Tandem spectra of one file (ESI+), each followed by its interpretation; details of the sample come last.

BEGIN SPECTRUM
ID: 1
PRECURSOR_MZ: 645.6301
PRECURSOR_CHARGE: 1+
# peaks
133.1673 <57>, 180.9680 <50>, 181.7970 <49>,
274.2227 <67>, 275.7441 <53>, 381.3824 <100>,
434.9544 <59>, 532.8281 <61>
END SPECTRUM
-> [M+H]+ of C42H80N2O2; a weak lead is N-[6-[[(Z)-octadec-9-enoyl]amino]hexyl]octadec-9-enamide, CCCCCCCCC=CCCCCCCCC(=O)NCCCCCCNC(=O)CCCCCCCC=CCCCCCCCC or something close to it. Some main peaks are unassigned, so the spectrum may be mixed. Retention time: 816 s.

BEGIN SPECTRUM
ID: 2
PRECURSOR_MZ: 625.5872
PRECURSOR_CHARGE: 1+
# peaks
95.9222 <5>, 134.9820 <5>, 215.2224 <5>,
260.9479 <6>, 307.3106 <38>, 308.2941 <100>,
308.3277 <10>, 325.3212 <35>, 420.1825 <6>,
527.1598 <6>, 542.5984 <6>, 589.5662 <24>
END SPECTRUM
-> [M+H]+ of C38H76N2O4; a weak lead is CCCCCCC(O)CCCCCCCCCCC(=O)NCCNC(=O)CCCCCCCCCCC(O)CCCCCC or something close to it. Class: Fatty Acyls. Retention time: 804 s.
Chance of each structure for C38H76N2O4 [M+H]+: CCCCCCC(O)CCCCCCCCCCC(=O)NCCNC(=O)CCCCCCCCCCC(O)CCCCCC, p=53%; not listed, p=47%
Assigned peaks: 307.3106 = C20H39N2+; 308.2941 = C20H38NO+; 325.3212 = C20H41N2O+; 589.5662 = C38H73N2O2+ (loss of 2 H2O)

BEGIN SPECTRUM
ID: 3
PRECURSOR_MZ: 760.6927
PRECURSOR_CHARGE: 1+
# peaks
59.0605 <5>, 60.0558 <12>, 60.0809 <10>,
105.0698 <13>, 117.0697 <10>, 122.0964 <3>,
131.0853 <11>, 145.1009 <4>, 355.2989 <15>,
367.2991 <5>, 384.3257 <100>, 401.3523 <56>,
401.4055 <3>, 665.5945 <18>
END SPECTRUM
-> Fragments with one fitting formula: 131.0853 C10H11+, 117.0697 C9H9+, 105.0698 C8H9+, 60.0809 C3H10N+. Retention time: 813 s.

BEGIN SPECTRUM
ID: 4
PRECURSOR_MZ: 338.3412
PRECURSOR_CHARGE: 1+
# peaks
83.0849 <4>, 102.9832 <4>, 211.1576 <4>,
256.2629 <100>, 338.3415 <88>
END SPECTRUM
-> Likely formula C22H43NO ([M+H]+, ion C22H44NO+). Retention time: 810 s.
Chance of each structure for C22H43NO [M+H]+: N-cyclohexylhexadecanamide, CCCCCCCCCCCCCCCC(=O)NC1CCCCC1, p=35%; not listed, p=65%
Assigned peaks: 83.0849 = C6H11+; 256.2629 = C16H34NO+ (loss of C6H10); 338.3415 = C22H44NO+ precursor

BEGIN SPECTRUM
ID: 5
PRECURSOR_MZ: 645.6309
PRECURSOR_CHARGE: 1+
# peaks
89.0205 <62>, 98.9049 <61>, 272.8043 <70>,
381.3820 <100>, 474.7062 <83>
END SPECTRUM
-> [M+H]+ of C42H80N2O2; a weak lead is N-[6-[[(Z)-octadec-9-enoyl]amino]hexyl]octadec-9-enamide, CCCCCCCCC=CCCCCCCCC(=O)NCCCCCCNC(=O)CCCCCCCC=CCCCCCCCC or something close to it. Some main peaks are unassigned, so the spectrum may be mixed. Retention time: 807 s.

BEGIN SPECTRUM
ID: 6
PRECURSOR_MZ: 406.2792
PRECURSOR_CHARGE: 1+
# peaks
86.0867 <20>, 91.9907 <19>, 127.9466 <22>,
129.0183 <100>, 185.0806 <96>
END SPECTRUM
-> Likely formula C20H36O7 ([M+NH4]+, ion C20H40NO7+). Class: Carboxylic acids and derivatives. A better scan would help confirm this. Retention time: 806 s.
Chance of each structure for C20H36O7 [M+NH4]+: CCCCCCOC(=O)C(O)(CC(=O)OCCCC)CC(=O)OCCCC, p=25%; CCCCCCOC(=O)CC(O)(CC(=O)OCCCC)C(=O)OCCCC (in silico), p=13%; tributyl 2-ethoxypropane-1,2,3-tricarboxylate, CCCCOC(=O)CC(CC(=O)OCCCC)(OCC)C(=O)OCCCC, p=3%; not listed, p=59%
Assigned peaks: 129.0183 = C5H5O4+; 185.0806 = C9H13O4+

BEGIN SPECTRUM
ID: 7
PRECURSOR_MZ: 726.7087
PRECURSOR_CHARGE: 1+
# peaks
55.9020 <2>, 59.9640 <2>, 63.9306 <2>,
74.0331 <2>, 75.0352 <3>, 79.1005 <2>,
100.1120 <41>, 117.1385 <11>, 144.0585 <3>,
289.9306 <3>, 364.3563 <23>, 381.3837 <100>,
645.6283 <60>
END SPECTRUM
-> Formula candidates: C44H92N3O4+ (score 0.22, explains 72%). Fragments with one fitting formula: 117.1385 C6H17N2+, 100.1120 C6H14N+. Retention time: 804 s.

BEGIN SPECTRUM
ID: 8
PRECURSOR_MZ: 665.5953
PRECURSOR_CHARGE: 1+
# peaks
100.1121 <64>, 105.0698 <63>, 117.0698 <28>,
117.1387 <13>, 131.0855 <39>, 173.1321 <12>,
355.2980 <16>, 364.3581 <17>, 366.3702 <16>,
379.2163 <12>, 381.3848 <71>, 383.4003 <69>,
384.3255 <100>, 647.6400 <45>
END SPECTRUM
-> Formula candidates: C44H77N2O2+ (score 0.32, explains 73%). Fragments with one fitting formula: 173.1321 C13H17+, 131.0855 C10H11+, 117.1387 C6H17N2+, 117.0698 C9H9+, 105.0698 C8H9+, 100.1121 C6H14N+. Retention time: 811 s.

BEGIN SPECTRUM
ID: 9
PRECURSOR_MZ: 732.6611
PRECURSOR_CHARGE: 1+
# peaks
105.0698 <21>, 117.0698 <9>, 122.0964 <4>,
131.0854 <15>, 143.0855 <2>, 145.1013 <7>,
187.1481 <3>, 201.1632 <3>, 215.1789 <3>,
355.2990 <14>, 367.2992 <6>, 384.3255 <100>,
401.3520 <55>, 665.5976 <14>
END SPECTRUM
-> Formula candidates: C43H91NO5P+ (score 0.18, explains 98%). Fragments with one fitting formula: 145.1013 C11H13+, 131.0854 C10H11+, 117.0698 C9H9+, 105.0698 C8H9+. Retention time: 803 s.

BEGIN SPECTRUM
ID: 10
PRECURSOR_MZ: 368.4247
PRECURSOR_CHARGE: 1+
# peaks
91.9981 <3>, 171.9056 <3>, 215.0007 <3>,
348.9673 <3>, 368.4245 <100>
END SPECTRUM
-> Tentative composition C25H54N+. Retention time: 809 s.

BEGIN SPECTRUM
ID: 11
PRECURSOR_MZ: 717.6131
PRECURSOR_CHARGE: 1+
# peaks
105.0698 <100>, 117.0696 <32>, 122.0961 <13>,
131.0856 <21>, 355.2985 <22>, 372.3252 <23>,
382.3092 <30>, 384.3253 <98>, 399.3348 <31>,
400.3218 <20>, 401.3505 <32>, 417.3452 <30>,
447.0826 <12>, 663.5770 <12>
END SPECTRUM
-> Formula candidates: C44H81N2O5+ (score 0.33, explains 79%). Fragments with one fitting formula: 131.0856 C10H11+, 122.0961 C8H12N+, 117.0696 C9H9+, 105.0698 C8H9+. Retention time: 806 s.

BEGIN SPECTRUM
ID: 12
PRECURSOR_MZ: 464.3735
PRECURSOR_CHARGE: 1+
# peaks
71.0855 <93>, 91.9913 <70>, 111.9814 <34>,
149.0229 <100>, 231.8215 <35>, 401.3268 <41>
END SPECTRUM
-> Tentative composition C28H50NO4+. Class: Benzene and substituted derivatives. Retention time: 815 s.
Assigned peaks: 71.0855 = C5H11+; 149.0229 = C8H5O3+; 401.3268 = C26H43NO2+•

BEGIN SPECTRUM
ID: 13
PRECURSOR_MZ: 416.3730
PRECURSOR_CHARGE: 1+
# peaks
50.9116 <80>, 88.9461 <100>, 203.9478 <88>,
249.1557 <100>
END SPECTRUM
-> Tentative composition C24H50NO4+. Some main peaks are unassigned, so the spectrum may be mixed. Retention time: 802 s.

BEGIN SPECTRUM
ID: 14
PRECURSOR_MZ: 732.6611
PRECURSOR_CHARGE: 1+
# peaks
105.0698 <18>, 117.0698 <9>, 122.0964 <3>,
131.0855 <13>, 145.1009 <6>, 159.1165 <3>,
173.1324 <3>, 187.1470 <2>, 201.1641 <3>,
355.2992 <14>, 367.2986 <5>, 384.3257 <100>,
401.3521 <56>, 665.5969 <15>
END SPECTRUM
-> Formula candidates: C45H86N3O4+ (score 0.22, explains 100%). Fragments with one fitting formula: 145.1009 C11H13+, 131.0855 C10H11+, 117.0698 C9H9+, 105.0698 C8H9+. Retention time: 810 s.

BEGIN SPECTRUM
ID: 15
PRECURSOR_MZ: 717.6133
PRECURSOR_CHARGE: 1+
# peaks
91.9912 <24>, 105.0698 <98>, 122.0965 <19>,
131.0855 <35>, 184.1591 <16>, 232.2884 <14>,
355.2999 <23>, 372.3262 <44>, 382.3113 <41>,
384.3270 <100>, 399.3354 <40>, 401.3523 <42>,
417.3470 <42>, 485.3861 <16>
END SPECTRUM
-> Formula candidates: C44H81N2O5+ (score 0.43, explains 78%). Fragments with one fitting formula: 131.0855 C10H11+, 122.0965 C8H12N+, 105.0698 C8H9+. Retention time: 813 s.

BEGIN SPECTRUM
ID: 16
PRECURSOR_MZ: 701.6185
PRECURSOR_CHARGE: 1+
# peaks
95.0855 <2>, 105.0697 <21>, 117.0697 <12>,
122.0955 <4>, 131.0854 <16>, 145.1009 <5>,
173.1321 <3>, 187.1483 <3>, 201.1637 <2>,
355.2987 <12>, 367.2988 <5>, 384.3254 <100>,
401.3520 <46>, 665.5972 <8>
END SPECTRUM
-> [M+H]+ of C44H80N2O4; a weak lead is CCCCCCC(O)CCCCCCCCCCC(=O)NCc1cccc(CNC(=O)CCCCCCCCCCC(O)CCCCCC)c1 or something close to it. Class: Fatty Acyls. Retention time: 804 s.
Chance of each structure for C44H80N2O4 [M+H]+: CCCCCCC(O)CCCCCCCCCCC(=O)NCc1cccc(CNC(=O)CCCCCCCCCCC(O)CCCCCC)c1, p=54%; not listed, p=46%
Assigned peaks: 105.0697 = C8H9+; 117.0697 = C9H9+; 131.0854 = C10H11+; 145.1009 = C11H13+; 355.2987 = C25H39O+; 367.2988 = C26H39O+; 384.3254 = C26H42NO+; 401.3520 = C26H45N2O+; 665.5972 = C44H77N2O2+ (loss of 2 H2O)

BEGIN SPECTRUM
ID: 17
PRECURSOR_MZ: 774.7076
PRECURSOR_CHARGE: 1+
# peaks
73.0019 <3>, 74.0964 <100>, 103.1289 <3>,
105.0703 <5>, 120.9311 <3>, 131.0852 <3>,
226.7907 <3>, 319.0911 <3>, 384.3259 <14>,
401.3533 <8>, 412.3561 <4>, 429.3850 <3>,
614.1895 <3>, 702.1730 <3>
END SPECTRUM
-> Fragments with one fitting formula: 105.0703 C8H9+, 74.0964 C4H12N+. Retention time: 807 s.

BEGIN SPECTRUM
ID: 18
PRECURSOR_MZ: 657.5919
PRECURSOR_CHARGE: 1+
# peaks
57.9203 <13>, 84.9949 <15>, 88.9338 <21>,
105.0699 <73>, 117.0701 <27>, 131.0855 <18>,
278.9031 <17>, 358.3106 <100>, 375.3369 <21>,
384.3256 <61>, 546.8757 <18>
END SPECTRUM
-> Tentative composition C42H77N2O3+. Retention time: 815 s.
Assigned peaks: 105.0699 = C8H9+; 117.0701 = C9H9+; 131.0855 = C10H11+; 358.3106 = C24H40NO+; 375.3369 = C24H43N2O+; 384.3256 = C26H42NO+

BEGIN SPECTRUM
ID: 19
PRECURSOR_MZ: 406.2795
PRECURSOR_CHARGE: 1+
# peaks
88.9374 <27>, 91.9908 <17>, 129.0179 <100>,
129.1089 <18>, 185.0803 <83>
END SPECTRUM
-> Likely formula C20H36O7 ([M+NH4]+, ion C20H40NO7+). Class: Carboxylic acids and derivatives. A better scan would help confirm this. Retention time: 813 s.
Chance of each structure for C20H36O7 [M+NH4]+: CCCCCCOC(=O)C(O)(CC(=O)OCCCC)CC(=O)OCCCC, p=25%; CCCCCCOC(=O)CC(O)(CC(=O)OCCCC)C(=O)OCCCC (in silico), p=13%; tributyl 2-ethoxypropane-1,2,3-tricarboxylate, CCCCOC(=O)CC(CC(=O)OCCCC)(OCC)C(=O)OCCCC, p=3%; not listed, p=59%
Assigned peaks: 129.0179 = C5H5O4+; 185.0803 = C9H13O4+

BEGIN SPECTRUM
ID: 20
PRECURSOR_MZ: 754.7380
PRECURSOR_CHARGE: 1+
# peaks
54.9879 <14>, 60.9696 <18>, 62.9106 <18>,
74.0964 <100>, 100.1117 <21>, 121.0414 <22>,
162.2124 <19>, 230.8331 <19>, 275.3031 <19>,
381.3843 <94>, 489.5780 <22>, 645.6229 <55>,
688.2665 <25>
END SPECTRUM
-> Fragments with one fitting formula: 100.1117 C6H14N+, 74.0964 C4H12N+. Retention time: 809 s.

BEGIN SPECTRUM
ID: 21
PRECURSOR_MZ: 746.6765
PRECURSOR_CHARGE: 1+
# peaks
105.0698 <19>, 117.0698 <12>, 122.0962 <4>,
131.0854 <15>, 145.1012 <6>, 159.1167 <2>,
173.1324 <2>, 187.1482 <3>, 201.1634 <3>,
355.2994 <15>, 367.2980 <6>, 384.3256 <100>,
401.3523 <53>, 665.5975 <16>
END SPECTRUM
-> Formula candidates: C46H88N3O4+ (score 0.21, explains 100%). Fragments with one fitting formula: 145.1012 C11H13+, 131.0854 C10H11+, 117.0698 C9H9+, 105.0698 C8H9+. Retention time: 804 s.

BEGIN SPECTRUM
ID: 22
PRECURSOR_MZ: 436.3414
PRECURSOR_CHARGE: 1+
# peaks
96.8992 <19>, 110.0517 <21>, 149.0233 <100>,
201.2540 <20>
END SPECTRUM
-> Tentative composition C26H46NO4+. Class: Benzene and substituted derivatives. Retention time: 803 s.
Assigned peaks: 149.0233 = C8H5O3+

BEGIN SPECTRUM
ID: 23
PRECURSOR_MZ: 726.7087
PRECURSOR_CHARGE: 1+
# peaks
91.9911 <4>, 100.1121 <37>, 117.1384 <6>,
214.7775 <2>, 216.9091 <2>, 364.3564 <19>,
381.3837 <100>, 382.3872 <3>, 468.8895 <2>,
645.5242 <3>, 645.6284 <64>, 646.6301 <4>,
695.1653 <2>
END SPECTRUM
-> Formula candidates: C44H92N3O4+ (score 0.20, explains 67%). Fragments with one fitting formula: 117.1384 C6H17N2+, 100.1121 C6H14N+. Retention time: 810 s.

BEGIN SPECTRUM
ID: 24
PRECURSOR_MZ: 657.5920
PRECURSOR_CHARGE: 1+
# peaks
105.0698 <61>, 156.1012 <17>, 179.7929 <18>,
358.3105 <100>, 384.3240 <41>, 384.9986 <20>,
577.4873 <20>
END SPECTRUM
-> Formula candidates: C42H77N2O3+ (score 0.68, explains 68%). If right, neutral C42H76N2O3, [M+H]+. Under C42H77N2O3+: fragment formulas: 384.3240 C26H42NO+, 358.3105 C24H40NO+, 156.1012 C8H14NO2+, 105.0698 C8H9+. Retention time: 805 s.

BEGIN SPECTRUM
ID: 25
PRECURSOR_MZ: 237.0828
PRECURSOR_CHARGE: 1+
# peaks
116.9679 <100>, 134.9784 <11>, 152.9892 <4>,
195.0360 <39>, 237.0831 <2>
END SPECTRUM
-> Probably not a sample metabolite as such: calcium adduct ion, CaC8H21O3S+. Retention time: 815 s.

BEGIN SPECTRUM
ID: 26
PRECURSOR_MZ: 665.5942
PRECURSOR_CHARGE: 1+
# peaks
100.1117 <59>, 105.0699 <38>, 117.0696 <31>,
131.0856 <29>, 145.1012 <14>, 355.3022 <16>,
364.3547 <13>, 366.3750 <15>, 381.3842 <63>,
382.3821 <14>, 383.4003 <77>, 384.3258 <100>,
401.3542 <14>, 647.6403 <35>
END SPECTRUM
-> Formula candidates: C44H77N2O2+ (score 0.19, explains 68%). Fragments with one fitting formula: 145.1012 C11H13+, 131.0856 C10H11+, 117.0696 C9H9+, 105.0699 C8H9+, 100.1117 C6H14N+. Retention time: 805 s.

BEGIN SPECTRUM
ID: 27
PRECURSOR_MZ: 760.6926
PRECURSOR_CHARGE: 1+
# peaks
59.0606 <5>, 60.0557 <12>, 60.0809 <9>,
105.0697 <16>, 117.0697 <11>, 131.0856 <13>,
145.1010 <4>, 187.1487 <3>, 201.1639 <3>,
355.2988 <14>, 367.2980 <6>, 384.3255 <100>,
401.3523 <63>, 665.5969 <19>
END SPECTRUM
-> Fragments with one fitting formula: 131.0856 C10H11+, 117.0697 C9H9+, 105.0697 C8H9+, 60.0809 C3H10N+. Retention time: 807 s.

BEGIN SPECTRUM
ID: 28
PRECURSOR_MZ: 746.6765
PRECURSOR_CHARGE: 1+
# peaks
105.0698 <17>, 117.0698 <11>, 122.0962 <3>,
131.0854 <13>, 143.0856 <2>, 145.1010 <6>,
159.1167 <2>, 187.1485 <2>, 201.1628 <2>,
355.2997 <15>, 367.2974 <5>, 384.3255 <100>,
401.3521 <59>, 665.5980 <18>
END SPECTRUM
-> Formula candidates: C46H88N3O4+ (score 0.22, explains 98%). Fragments with one fitting formula: 145.1010 C11H13+, 131.0854 C10H11+, 117.0698 C9H9+, 105.0698 C8H9+. Retention time: 811 s.

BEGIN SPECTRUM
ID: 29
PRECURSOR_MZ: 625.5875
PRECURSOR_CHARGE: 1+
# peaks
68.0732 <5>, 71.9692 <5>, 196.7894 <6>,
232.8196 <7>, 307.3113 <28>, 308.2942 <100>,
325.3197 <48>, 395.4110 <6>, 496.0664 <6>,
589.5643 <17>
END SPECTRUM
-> [M+H]+ of C38H76N2O4; a weak lead is CCCCCCC(O)CCCCCCCCCCC(=O)NCCNC(=O)CCCCCCCCCCC(O)CCCCCC or something close to it. Class: Fatty Acyls. Retention time: 811 s.
Chance of each structure for C38H76N2O4 [M+H]+: CCCCCCC(O)CCCCCCCCCCC(=O)NCCNC(=O)CCCCCCCCCCC(O)CCCCCC, p=54%; not listed, p=46%
Assigned peaks: 307.3113 = C20H39N2+; 308.2942 = C20H38NO+; 325.3197 = C20H41N2O+; 589.5643 = C38H73N2O2+ (loss of 2 H2O)

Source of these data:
Sample origin: Homo sapiens
Mass spectrometer: Thermo Q Exactive Orbitrap
Genotype: wild type
Strain: A549
Time: 24 hours
Material: lung cancer cells
Method: reversed phase C30, positive mode
Sample metadata: sample source: A549 cell line
Data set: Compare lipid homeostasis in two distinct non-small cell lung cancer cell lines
